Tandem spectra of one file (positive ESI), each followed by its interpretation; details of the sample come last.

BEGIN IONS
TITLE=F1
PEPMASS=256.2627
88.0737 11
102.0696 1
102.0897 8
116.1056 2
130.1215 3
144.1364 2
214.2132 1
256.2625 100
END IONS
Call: Likely Palmitamide, CCCCCCCCCCCCCCCC(N)=O or a close isomer (C16H33NO, [M+H]+). Likely class: Fatty Acyls. RT = 500 s.
Possible structures for C16H33NO [M+H]+ (probability): Palmitamide, CCCCCCCCCCCCCCCC(N)=O (0.75); something else (0.25)
Peaks: 102.0897 C5H12NO+ (C11H22 lost); 116.1056 C6H14NO+ (C10H20 lost); 130.1215 C7H16NO+ (C9H18 lost); 144.1364 C8H18NO+ (C8H16 lost); 256.2625 C16H34NO+ (precursor)

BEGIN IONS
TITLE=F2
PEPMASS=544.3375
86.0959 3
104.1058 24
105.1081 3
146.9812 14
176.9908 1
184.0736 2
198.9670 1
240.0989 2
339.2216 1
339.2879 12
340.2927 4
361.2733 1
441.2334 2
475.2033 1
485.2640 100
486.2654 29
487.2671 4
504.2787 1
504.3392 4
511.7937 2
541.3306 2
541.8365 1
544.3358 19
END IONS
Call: The ion is C26H52NNaO7P+. RT = 432 s

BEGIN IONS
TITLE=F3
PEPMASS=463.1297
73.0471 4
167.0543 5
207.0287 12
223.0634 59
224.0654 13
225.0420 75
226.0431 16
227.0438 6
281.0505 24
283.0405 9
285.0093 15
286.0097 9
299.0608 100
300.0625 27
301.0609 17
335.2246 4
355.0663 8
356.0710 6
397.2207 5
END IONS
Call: No confident formula. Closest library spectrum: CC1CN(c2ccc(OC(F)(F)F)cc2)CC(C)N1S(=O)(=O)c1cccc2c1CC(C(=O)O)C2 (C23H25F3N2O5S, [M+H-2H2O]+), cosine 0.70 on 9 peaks; too weak to name it. RT = 498 s

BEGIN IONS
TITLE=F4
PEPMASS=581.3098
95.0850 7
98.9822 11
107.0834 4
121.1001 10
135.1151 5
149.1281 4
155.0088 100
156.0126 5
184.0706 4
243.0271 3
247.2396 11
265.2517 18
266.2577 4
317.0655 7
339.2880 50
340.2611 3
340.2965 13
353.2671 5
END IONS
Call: A weak lead: LPI 18:1, C27H51O12P, [M+H-H2O]+. RT = 416 s.
Peaks: 95.0850 C7H11+; 121.1001 C9H13+; 135.1151 C10H15+; 155.0088 C3H8O5P+; 247.2396 C18H31+; 265.2517 C18H33O+; 339.2880 C21H39O3+; 353.2671 C21H37O4+

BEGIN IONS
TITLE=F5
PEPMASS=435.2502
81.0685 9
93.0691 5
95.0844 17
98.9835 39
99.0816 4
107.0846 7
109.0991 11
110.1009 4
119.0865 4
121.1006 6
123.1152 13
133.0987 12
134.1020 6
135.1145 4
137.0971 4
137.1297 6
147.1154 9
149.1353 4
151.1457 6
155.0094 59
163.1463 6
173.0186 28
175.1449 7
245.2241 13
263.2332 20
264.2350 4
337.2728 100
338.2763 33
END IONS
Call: A weak lead: LPA 18:2, C21H39O7P, [M+H]+. RT = 429 s.
Peaks: 81.0685 C6H9+; 93.0691 C7H9+; 95.0844 C7H11+; 98.9835 H4O4P+; 107.0846 C8H11+; 121.1006 C9H13+; 123.1152 C9H15+; 147.1154 C11H15+; 155.0094 C3H8O5P+; 163.1463 C12H19+; 173.0186 C3H10O6P+; 245.2241 C18H29+ (C3H11O7P lost); 263.2332 C18H31O+ (C3H9O6P lost); 337.2728 C21H37O3+ (H3PO4 lost)

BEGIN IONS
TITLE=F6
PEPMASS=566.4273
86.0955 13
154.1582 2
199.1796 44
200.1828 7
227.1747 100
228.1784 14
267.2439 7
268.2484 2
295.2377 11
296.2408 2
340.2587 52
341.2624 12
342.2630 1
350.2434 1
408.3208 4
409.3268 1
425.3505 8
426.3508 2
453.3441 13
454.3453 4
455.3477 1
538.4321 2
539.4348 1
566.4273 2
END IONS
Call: Tentatively Viscumamide, CCC(C)C1NC(=O)C(CC(C)C)NC(=O)C(C(C)CC)NC(=O)C(CC(C)C)NC(=O)C(CC(C)C)NC1=O or a related isomer (C30H55N5O5, [M+H]+). Likely class: Carboxylic acids and derivatives. RT = 432 s.
Possible structures for C30H55N5O5 [M+H]+ (probability): CC(C)CC1NC(=O)C(CC(C)C)NC(=O)C(CC(C)C)NC(=O)C(CC(C)C)NC(=O)C(CC(C)C)NC1=O (0.19); Viscumamide, CCC(C)C1NC(=O)C(CC(C)C)NC(=O)C(C(C)CC)NC(=O)C(CC(C)C)NC(=O)C(CC(C)C)NC1=O (0.13); Clavatustide C, CCC(C)C1NC(=O)C(CC(C)C)NC(=O)C(CC(C)C)NC(=O)C(CC(C)C)NC(=O)C(C(C)CC)NC1=O (0.07); Cyclo-(L-Ile-Leu-Leu-Leu-Leu), CCC(C)C1NC(=O)C(CC(C)C)NC(=O)C(CC(C)C)NC(=O)C(CC(C)C)NC(=O)C(CC(C)C)NC1=O (0.07); something else (0.54)
Peaks: 86.0955 C5H12N+; 199.1796 C11H23N2O+; 227.1747 C12H23N2O2+; 295.2377 C22H31+; 425.3505 C28H45N2O+ (C2H11N3O4 lost); 453.3441 C29H45N2O2+ (CH11N3O3 lost); 566.4273 C30H56N5O5+ (precursor)

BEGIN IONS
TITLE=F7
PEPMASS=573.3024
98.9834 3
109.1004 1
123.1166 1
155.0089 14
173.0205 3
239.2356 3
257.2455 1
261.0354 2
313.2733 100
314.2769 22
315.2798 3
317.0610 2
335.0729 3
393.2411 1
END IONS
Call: The ion is C25H50O12P+. RT = 406 s

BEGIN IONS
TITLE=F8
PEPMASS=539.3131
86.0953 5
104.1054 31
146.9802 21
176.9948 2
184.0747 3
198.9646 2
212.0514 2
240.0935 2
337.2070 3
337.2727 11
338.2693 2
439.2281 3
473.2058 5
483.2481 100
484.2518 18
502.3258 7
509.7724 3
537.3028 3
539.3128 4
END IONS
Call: Tentative composition C29H48O7P+. Another ion of the same compound would help confirm this. RT = 411 s.
Peaks: 337.2727 C21H37O3+; 483.2481 C25H40O7P+ (C4H8 lost); 539.3128 C29H48O7P+ (precursor)

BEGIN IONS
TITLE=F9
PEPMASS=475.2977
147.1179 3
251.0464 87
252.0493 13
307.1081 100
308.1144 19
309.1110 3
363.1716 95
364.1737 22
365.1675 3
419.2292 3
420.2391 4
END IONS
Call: Ion C28H44O4P+, likely [M+H]+ of C28H43O4P; structure open. RT = 496 s

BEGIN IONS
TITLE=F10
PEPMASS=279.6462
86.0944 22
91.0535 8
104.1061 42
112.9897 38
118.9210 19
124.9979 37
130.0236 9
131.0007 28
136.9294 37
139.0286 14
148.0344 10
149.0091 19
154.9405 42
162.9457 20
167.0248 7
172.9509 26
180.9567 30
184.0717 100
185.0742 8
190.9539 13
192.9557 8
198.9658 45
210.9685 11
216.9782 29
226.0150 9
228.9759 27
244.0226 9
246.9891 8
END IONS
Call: No confident formula. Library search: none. RT = 411 s

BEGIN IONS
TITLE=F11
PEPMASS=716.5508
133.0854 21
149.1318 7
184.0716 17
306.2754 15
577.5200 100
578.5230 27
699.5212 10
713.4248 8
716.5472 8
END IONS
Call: Tentative composition C36H78NO12+. This scan alone may not settle the call. RT = 511 s

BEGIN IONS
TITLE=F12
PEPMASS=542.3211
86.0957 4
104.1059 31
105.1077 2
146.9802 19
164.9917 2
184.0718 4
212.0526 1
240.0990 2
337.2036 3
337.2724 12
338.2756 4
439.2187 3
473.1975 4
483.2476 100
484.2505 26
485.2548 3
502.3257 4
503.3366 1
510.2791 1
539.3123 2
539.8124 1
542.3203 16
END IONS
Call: The ion is C26H50NNaO7P+. RT = 410 s

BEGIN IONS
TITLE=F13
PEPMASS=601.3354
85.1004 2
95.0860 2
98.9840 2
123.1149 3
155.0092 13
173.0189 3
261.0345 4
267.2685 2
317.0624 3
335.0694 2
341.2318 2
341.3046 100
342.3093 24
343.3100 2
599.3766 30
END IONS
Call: The ion is C27H54O12P+. RT = 443 s

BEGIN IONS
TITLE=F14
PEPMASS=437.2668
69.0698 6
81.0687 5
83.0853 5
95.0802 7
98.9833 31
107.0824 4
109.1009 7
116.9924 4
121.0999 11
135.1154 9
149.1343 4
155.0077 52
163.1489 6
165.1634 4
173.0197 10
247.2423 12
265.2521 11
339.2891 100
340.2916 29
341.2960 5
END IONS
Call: The ion is C21H42O7P+. This scan alone may not settle the call. RT = 456 s

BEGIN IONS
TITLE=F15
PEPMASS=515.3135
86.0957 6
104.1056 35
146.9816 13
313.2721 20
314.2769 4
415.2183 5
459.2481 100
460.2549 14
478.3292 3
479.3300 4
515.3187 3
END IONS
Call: Losses from the precursor: C4H8 to 459.2481. Small ions: 104.1056 C5H14NO+, 86.0957 C5H12N+. No confident formula. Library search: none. RT = 423 s

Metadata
Source given for the study: food metagenome
Mass spectrometer: maXis
Study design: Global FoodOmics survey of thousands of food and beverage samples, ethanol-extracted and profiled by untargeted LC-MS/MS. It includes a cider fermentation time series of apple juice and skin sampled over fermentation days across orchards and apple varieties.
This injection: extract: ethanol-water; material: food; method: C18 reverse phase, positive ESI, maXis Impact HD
Project: GFOP - Food - Plate1-26;28
Keywords: Food, Global FoodOmics, GFOP, Beverage
MassIVE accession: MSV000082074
